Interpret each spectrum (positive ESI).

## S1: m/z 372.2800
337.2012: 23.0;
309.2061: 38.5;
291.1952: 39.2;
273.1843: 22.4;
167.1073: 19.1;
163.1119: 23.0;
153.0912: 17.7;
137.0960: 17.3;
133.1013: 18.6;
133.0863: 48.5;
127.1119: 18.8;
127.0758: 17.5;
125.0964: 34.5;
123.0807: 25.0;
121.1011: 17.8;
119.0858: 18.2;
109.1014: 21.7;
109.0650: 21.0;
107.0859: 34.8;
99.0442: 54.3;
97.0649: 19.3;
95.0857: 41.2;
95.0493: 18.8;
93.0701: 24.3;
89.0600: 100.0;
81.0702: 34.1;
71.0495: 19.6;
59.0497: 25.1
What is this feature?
By mass alone: 133.1013 C10H13+, 121.1011 C9H13+, 119.0858 C9H11+, 109.1014 C8H13+, 107.0859 C8H11+, 95.0857 C7H11+, 93.0701 C7H9+, 89.0600 C4H9O2+, 81.0702 C6H9+, 59.0497 C3H7O+. Retention 2.9 min.

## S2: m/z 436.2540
402.2210: 18.6;
401.2177: 73.5 (C20H33O8+);
383.2069: 22.4 (C20H31O7+);
246.1418: 10.4;
245.1385: 74.2 (C12H21O5+);
232.1264: 8.4;
231.1230: 71.0 (C11H19O5+);
228.1316: 12.5;
227.1283: 100.0 (C12H19O4+);
214.1159: 9.9;
213.1125: 85.8 (C11H17O4+);
189.1124: 49.9 (C9H17O4+);
175.0968: 51.6 (C8H15O4+);
171.1019: 14.6 (C9H15O3+);
157.0863: 25.0 (C8H13O3+);
153.0914: 5.4 (C9H13O2+);
149.0600: 9.6 (C9H9O2+);
139.0754: 6.9 (C8H11O2+);
135.0807: 5.7 (C9H11O+);
129.0913: 6.8 (C7H13O2+);
125.0963: 52.0 (C8H13O+);
111.0806: 30.8 (C7H11O+);
107.0856: 10.0 (C8H11+);
97.1014: 29.0 (C7H13+);
93.0701: 5.6 (C7H9+);
83.0858: 47.7 (C6H11+);
69.0703: 5.9 (C5H9+);
55.0548: 10.3 (C4H7+)
Annotation?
Best ion formula, uncertain: C20H38NO9+. Retention 2.9 min.

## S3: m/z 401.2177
401.2180: 41.4 (C20H33O8+ precursor);
383.2069: 7.8 (C20H31O7+);
227.1283: 32.0 (C12H19O4+);
213.1124: 29.5 (C11H17O4+);
189.1124: 39.2 (C9H17O4+);
175.0969: 47.5 (C8H15O4+);
171.1021: 10.2 (C9H15O3+);
157.0864: 20.9 (C8H13O3+);
153.0912: 5.8 (C9H13O2+);
149.0603: 6.4 (C9H9O2+);
139.0756: 9.1 (C8H11O2+);
135.0806: 7.7 (C9H11O+);
129.0912: 9.3 (C7H13O2+);
126.0995: 6.6;
125.0963: 68.1 (C8H13O+);
111.0806: 45.0 (C7H11O+);
107.0857: 18.5 (C8H11+);
99.0443: 7.2 (C5H7O2+);
97.1014: 58.8 (C7H13+);
95.0857: 8.1 (C7H11+);
93.0700: 9.3 (C7H9+);
83.0858: 100.0 (C6H11+);
81.0702: 9.6 (C6H9+);
79.0546: 7.2 (C6H7+);
69.0703: 14.9 (C5H9+);
69.0339: 6.0 (C4H5O+);
67.0547: 8.6 (C5H7+);
55.0548: 28.1 (C4H7+)
Annotation?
Best ion formula, uncertain: C20H33O8+. (p = 0.70). Retention 2.9 min.

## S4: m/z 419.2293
402.2212: 14.4;
401.3018: 12.7;
401.2181: 56.1 (C20H33O8+);
383.2069: 18.8 (C20H31O7+);
245.1386: 38.7 (C12H21O5+);
231.1231: 37.7 (C11H19O5+);
228.1316: 12.3;
227.1283: 100.0 (C12H19O4+);
214.1156: 8.7;
213.1125: 86.7 (C11H17O4+);
189.1124: 55.0 (C9H17O4+);
175.0968: 55.5 (C8H15O4+);
171.1014: 11.6 (C9H15O3+);
157.0863: 26.2 (C8H13O3+);
153.0914: 7.4 (C9H13O2+);
139.0756: 9.1 (C8H11O2+);
129.0912: 9.0 (C7H13O2+);
125.0963: 65.8 (C8H13O+);
111.0806: 39.9 (C7H11O+);
107.0858: 14.2 (C8H11+);
97.1014: 44.7 (C7H13+);
95.0857: 10.5 (C7H11+);
93.0700: 9.9 (C7H9+);
83.0858: 71.1 (C6H11+);
81.0702: 8.6 (C6H9+);
69.0703: 9.4 (C5H9+);
67.0547: 9.0 (C5H7+);
55.0548: 19.6 (C4H7+)
Annotation?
Best ion formula, uncertain: C20H35O9+. Retention 2.9 min.

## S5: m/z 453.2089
453.2101: 100.0 (C21H34NaO9+ precursor);
336.1873: 1.5;
310.1709: 1.7;
267.1201: 1.8 (C12H20NaO5+);
266.1083: 1.2;
265.1049: 5.4 (C12H18NaO5+);
252.1289: 1.2;
245.1387: 1.6 (C12H21O5+);
211.0945: 1.1 (C9H16NaO4+);
210.0825: 2.4;
209.0789: 24.6 (C9H14NaO4+);
189.1120: 1.5 (C9H17O4+);
165.0904: 1.1 (C10H13O2+);
149.0965: 1.0 (C10H13O+);
135.0806: 1.0 (C9H11O+);
133.1015: 1.1 (C10H13+);
125.0963: 2.7 (C8H13O+);
123.0806: 1.5 (C8H11O+);
121.1013: 1.2 (C9H13+);
119.0857: 1.2 (C9H11+);
109.1014: 1.4 (C8H13+);
107.0857: 2.1 (C8H11+);
99.0443: 1.3 (C5H7O2+);
97.1013: 1.2 (C7H13+);
95.0857: 1.6 (C7H11+);
95.0493: 1.1 (C6H7O+);
93.0700: 1.4 (C7H9+);
81.0702: 1.6 (C6H9+)
Identity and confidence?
Likely formula C21H34O9 ([M+Na]+, ion C21H34NaO9+). (p = 0.87). Retention 2.9 min.

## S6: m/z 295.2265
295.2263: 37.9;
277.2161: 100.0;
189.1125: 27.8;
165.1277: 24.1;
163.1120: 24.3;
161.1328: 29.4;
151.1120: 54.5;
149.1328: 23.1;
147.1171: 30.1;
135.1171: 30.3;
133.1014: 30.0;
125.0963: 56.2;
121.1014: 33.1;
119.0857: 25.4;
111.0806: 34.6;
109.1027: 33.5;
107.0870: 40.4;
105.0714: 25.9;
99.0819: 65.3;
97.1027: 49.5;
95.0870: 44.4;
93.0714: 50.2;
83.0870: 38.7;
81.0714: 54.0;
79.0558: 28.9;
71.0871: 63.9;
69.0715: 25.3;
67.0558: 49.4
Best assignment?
The ion is C18H31O3+. This scan alone may not settle the call. Retention 2.9 min.

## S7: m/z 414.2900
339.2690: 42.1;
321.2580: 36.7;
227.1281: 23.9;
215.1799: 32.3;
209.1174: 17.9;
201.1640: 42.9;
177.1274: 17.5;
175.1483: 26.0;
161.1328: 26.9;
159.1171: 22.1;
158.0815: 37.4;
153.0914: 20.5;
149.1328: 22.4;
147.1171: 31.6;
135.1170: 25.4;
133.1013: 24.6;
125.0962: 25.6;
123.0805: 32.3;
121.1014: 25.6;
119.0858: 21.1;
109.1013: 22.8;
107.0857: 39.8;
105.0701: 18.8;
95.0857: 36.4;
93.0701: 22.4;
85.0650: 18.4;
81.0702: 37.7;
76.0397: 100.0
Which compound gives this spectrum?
By mass alone: 161.1328 C12H17+, 159.1171 C12H15+, 149.1328 C11H17+, 147.1171 C11H15+, 135.1170 C10H15+, 133.1013 C10H13+, 121.1014 C9H13+, 119.0858 C9H11+, 109.1013 C8H13+, 107.0857 C8H11+, 105.0701 C8H9+, 95.0857 C7H11+, 93.0701 C7H9+, 81.0702 C6H9+, 76.0397 C2H6NO2+. Retention 2.9 min.

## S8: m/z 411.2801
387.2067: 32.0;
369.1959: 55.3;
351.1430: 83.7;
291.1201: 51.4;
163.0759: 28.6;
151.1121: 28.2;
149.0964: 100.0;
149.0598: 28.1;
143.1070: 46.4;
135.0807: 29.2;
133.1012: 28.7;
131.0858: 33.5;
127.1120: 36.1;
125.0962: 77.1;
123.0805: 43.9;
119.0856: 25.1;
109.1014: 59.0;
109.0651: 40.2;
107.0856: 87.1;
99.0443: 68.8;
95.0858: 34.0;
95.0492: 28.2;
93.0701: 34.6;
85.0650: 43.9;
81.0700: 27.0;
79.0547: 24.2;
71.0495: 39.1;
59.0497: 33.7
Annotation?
By mass alone: 133.1012 C10H13+, 131.0858 C10H11+, 119.0856 C9H11+, 109.1014 C8H13+, 107.0856 C8H11+, 95.0858 C7H11+, 93.0701 C7H9+, 81.0700 C6H9+, 79.0547 C6H7+, 59.0497 C3H7O+. Retention 2.9 min.

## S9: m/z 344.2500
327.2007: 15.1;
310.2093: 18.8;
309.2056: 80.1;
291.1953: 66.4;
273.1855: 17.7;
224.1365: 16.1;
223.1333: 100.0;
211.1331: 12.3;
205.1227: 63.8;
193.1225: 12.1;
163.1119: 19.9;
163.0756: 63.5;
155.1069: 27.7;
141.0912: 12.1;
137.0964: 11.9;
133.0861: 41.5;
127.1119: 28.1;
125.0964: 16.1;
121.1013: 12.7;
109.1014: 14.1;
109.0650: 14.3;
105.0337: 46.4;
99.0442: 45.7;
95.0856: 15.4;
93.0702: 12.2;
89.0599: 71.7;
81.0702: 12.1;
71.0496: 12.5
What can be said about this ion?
By mass alone: 121.1013 C9H13+, 109.1014 C8H13+, 95.0856 C7H11+, 93.0702 C7H9+, 89.0599 C4H9O2+, 81.0702 C6H9+, 71.0496 C4H7O+. Retention 2.9 min.

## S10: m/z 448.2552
414.3010: 14.4;
414.2211: 8.9;
413.2176: 36.9 (C21H33O8+);
246.1422: 3.3;
245.1385: 20.5 (C12H21O5+);
243.1229: 13.7 (C12H19O5+);
228.1316: 12.0;
227.1283: 100.0 (C12H19O4+);
189.1124: 20.6 (C9H17O4+);
187.0967: 10.9 (C9H15O4+);
171.1022: 6.1 (C9H15O3+);
169.0865: 4.3 (C9H13O3+);
153.0914: 3.4;
151.0757: 7.5 (C9H11O2+);
143.1071: 3.3;
141.0912: 8.7 (C8H13O2+);
125.0963: 21.8 (C8H13O+);
123.0806: 30.8 (C8H11O+);
107.0857: 6.3 (C8H11+);
105.0703: 3.5;
97.1014: 12.6 (C7H13+);
95.0857: 8.7 (C7H11+);
93.0701: 3.1;
83.0859: 3.7;
81.0702: 9.0 (C6H9+);
79.0546: 4.5 (C6H7+);
76.0397: 3.8;
67.0547: 3.6
Identity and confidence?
Best ion formula, uncertain: C21H38NO9+. Retention 3.0 min.

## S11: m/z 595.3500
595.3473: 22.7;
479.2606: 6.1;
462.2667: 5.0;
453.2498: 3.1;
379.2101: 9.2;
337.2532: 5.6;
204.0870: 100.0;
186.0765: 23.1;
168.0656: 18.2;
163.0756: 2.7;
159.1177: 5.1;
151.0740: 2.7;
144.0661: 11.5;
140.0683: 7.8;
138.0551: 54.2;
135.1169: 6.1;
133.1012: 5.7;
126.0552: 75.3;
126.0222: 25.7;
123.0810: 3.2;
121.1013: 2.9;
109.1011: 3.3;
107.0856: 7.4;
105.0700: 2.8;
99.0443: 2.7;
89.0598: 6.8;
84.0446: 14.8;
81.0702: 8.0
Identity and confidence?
Best ion formula, uncertain: C30H52NaO10+. This scan alone may not settle the call. Much of the strong signal is not assigned to this ion. Retention 3.0 min.

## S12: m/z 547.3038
432.3109: 8.2;
415.3042: 33.4;
414.3008: 100.0;
340.2725: 4.9;
339.2687: 17.5 (C24H35O+);
321.2579: 10.5;
238.1443: 3.3;
215.1799: 7.4 (C16H23+);
201.1640: 9.1 (C15H21+);
189.1638: 4.3 (C14H21+);
177.1277: 3.3;
175.1483: 8.0 (C13H19+);
161.1328: 7.4 (C12H17+);
158.0814: 10.9 (C7H12NO3+);
149.1327: 5.8 (C11H17+);
147.1171: 5.6 (C11H15+);
135.1170: 6.2 (C10H15+);
133.1014: 4.0 (C10H13+);
125.0959: 3.9;
121.1014: 4.6 (C9H13+);
107.0856: 5.7 (C8H11+);
95.0858: 4.6 (C7H11+);
93.0699: 3.5;
89.0599: 4.2 (C4H9O2+);
85.0651: 4.4 (C5H9O+);
81.0701: 5.1 (C6H9+);
76.0396: 20.3 (C2H6NO2+);
59.0497: 3.3
Identity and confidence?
Tentatively CC(CCC(=O)NCC(=O)O)C1CCC2C3C(O)CC4CC(OS(=O)(=O)O)CCC4(C)C3CCC12C or a related isomer (C26H43NO8S, [M+NH4]+). (p = 0.51). Retention 3.0 min.
Possible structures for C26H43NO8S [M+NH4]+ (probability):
- CC(CCC(=O)NCC(=O)O)C1CCC2C3C(O)CC4CC(OS(=O)(=O)O)CCC4(C)C3CCC12C: 21%
- glycodeoxycholic acid 3-sulfate, CC(CCC(=O)NCC(=O)O)C1CCC2C3CCC4CC(OS(=O)(=O)O)CCC4(C)C3CC(O)C12C: 5%
- glycochenodeoxycholic acid 7-sulfate, CC(CCC(=O)NCC(=O)O)C1CCC2C3C(OS(=O)(=O)O)CC4CC(O)CCC4(C)C3CCC12C: 3%
- other: 71%

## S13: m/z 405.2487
388.2421: 16.9;
387.2385: 69.3 (C20H35O7+);
369.2275: 19.9 (C20H33O6+);
245.1384: 39.6 (C12H21O5+);
227.1282: 42.2 (C12H19O4+);
217.1439: 38.6 (C11H21O4+);
209.1173: 8.4 (C12H17O3+);
199.1330: 8.3 (C11H19O3+);
190.1158: 7.5;
189.1124: 72.4 (C9H17O4+);
171.1017: 20.2 (C9H15O3+);
153.0913: 10.5 (C9H13O2+);
149.0964: 23.2 (C10H13O+);
143.1069: 14.7 (C8H15O2+);
135.0806: 6.6 (C9H11O+);
131.0858: 7.8 (C10H11+);
126.0996: 8.7;
125.0963: 100.0 (C8H13O+);
107.0857: 28.5 (C8H11+);
98.1047: 5.9;
97.1014: 81.0 (C7H13+);
83.0858: 23.6 (C6H11+);
81.0702: 10.3 (C6H9+);
79.0546: 15.2 (C6H7+);
69.0703: 5.5 (C5H9+);
69.0339: 7.0 (C4H5O+);
67.0547: 11.3 (C5H7+);
55.0548: 23.2 (C4H7+)
What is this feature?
Best ion formula, uncertain: C20H37O8+. Retention 3.0 min.

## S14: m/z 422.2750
388.2418: 26.0;
387.2385: 100.0 (C20H35O7+);
370.2313: 5.7;
369.2281: 21.9 (C20H33O6+);
258.1013: 5.1;
246.1418: 7.1;
245.1384: 45.0 (C12H21O5+);
228.1317: 6.4;
227.1281: 39.6 (C12H19O4+);
217.1438: 42.7 (C11H21O4+);
199.1328: 6.9 (C11H19O3+);
190.1157: 6.3;
189.1124: 68.1 (C9H17O4+);
171.1018: 14.4 (C9H15O3+);
153.0913: 9.4 (C9H13O2+);
143.1069: 13.4 (C8H15O2+);
135.0805: 6.4 (C9H11O+);
126.0996: 6.5;
125.0963: 82.4 (C8H13O+);
107.0857: 20.1 (C8H11+);
97.1014: 58.3 (C7H13+);
83.0858: 20.3 (C6H11+);
81.0702: 10.8 (C6H9+);
79.0546: 11.3 (C6H7+);
69.0339: 5.7 (C4H5O+);
67.0547: 10.5 (C5H7+);
59.0497: 6.1 (C3H7O+);
55.0548: 16.9 (C4H7+)
What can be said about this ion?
Best ion formula, uncertain: C20H40NO8+. Retention 3.0 min.

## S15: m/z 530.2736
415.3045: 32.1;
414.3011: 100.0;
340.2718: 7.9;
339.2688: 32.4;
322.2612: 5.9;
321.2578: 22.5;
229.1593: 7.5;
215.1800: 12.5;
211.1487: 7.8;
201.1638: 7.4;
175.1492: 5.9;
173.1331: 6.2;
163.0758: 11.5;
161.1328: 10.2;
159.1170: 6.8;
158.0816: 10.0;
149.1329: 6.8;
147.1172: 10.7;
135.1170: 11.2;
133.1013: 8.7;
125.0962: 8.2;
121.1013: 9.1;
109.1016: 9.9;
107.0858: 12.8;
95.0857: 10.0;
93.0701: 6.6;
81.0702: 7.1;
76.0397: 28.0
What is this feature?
By mass alone: 173.1331 C13H17+, 161.1328 C12H17+, 159.1170 C12H15+, 149.1329 C11H17+, 147.1172 C11H15+, 135.1170 C10H15+, 133.1013 C10H13+, 121.1013 C9H13+, 109.1016 C8H13+, 107.0858 C8H11+, 95.0857 C7H11+, 93.0701 C7H9+, 81.0702 C6H9+, 76.0397 C2H6NO2+. Retention 3.0 min.

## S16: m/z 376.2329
295.0853: 7.4;
277.0754: 4.5;
258.1015: 100.0;
206.0885: 4.3;
197.0833: 20.8 (C13H11NO+•);
197.0125: 9.5;
163.0755: 3.8;
155.1070: 3.2;
153.0912: 4.4 (C9H13O2+);
149.0964: 4.3 (C10H13O+);
145.0701: 5.0;
133.1014: 4.2 (C10H13+);
127.1119: 4.2 (C8H15O+);
125.0964: 7.3 (C8H13O+);
123.0806: 3.9;
119.0856: 3.8;
111.0808: 3.2;
109.1013: 3.6;
109.0652: 4.3 (C7H9O+);
107.0856: 5.3 (C8H11+);
105.0337: 15.1 (C7H5O+);
99.0806: 3.6;
99.0442: 15.8 (C5H7O2+);
95.0857: 4.9 (C7H11+);
85.0651: 3.5;
81.0702: 4.4 (C6H9+);
71.0496: 6.8 (C4H7O+);
59.0497: 51.6 (C3H7O+)
Best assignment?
Best ion formula, uncertain: C18H34NO7+. This scan alone may not settle the call. (p = 0.89). Retention 3.0 min.

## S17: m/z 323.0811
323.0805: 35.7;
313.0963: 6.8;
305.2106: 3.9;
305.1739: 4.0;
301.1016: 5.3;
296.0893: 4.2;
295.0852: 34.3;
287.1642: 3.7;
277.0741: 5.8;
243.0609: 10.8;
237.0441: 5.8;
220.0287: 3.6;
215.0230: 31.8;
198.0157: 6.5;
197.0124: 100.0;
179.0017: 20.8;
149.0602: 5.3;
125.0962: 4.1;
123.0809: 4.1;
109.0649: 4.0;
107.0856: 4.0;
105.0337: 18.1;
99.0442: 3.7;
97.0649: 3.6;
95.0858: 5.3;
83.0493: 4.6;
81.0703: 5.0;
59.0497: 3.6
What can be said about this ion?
Reads as metal adduct ion. This scan alone may not settle the call. (p = 0.57). Retention 3.0 min.

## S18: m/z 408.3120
355.2837: 29.0;
354.2803: 100.0 (C24H36NO+);
338.2565: 27.9;
337.2529: 81.0 (C24H33O+);
319.2431: 37.7 (C24H31+);
227.1437: 21.8;
209.1330: 23.1 (C16H17+);
165.0909: 18.6 (C10H13O2+);
159.1171: 23.0 (C12H15+);
157.1014: 17.9 (C12H13+);
149.0963: 25.9 (C10H13O+);
133.1013: 21.4 (C10H13+);
125.0964: 26.3 (C8H13O+);
123.0806: 29.2 (C8H11O+);
121.1016: 17.1 (C9H13+);
119.0860: 17.7 (C9H11+);
109.1013: 24.0 (C8H13+);
109.0650: 27.7 (C7H9O+);
107.0859: 33.7 (C8H11+);
105.0697: 18.4 (C8H9+);
100.0759: 28.4 (C5H10NO+);
99.0444: 26.7 (C5H7O2+);
97.0653: 19.4 (C6H9O+);
95.0858: 30.8 (C7H11+);
95.0494: 16.7 (C6H7O+);
85.0652: 19.0 (C5H9O+);
81.0702: 31.4 (C6H9+);
71.0496: 19.6 (C4H7O+)
Best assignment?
Best ion formula, uncertain: C24H42NO4+. (p = 0.78). Retention 3.0 min.
Possible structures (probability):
- CC(CCC(N)=O)C1CCC2C3C(O)CC4CC(O)CCC4(C)C3CC(O)C12C as [M+H]+: 39%
- CC(CCC(=O)O)C1CCC2C3C(O)CC4CC(N)CCC4(C)C3CC(O)C12C as [M+H]+: 6%
- 3alpha,12beta-Dihydroxy-5beta-chol-6-en-24-oic Acid, CC(CCC(=O)O)C1CCC2C3C=CC4CC(O)CCC4(C)C3CC(O)C12C as [M+NH4]+: 4%
- other: 51%

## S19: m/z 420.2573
386.2268: 16.0;
385.2230: 67.3 (C20H33O7+);
245.1384: 42.9 (C12H21O5+);
229.1434: 14.4 (C12H21O4+);
228.1319: 11.9;
227.1283: 100.0 (C12H19O4+);
215.1280: 25.9 (C11H19O4+);
213.1119: 9.3 (C11H17O4+);
189.1125: 35.7 (C9H17O4+);
159.1021: 11.8 (C8H15O3+);
151.1120: 8.9 (C10H15O+);
149.0600: 8.3 (C9H9O2+);
141.0915: 10.6 (C8H13O2+);
135.0805: 9.0 (C9H11O+);
125.0963: 35.3 (C8H13O+);
123.0805: 17.3 (C8H11O+);
109.1014: 15.4 (C8H13+);
109.0651: 9.7 (C7H9O+);
107.0858: 15.8 (C8H11+);
97.1014: 21.6 (C7H13+);
97.0649: 11.6 (C6H9O+);
95.0857: 88.4 (C7H11+);
93.0703: 10.9 (C7H9+);
83.0857: 13.3 (C6H11+);
81.0703: 13.0 (C6H9+);
71.0860: 9.9 (C5H11+);
67.0546: 10.9 (C5H7+);
59.0497: 11.3 (C3H7O+)
Best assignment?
Best ion formula, uncertain: C20H38NO8+. Retention 3.0 min.

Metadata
Organism: Homo sapiens
Acquired on: Q Exactive
Material: feces
Extract: ethanol-water (9:1)
Method: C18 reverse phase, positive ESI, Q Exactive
Time: day 7
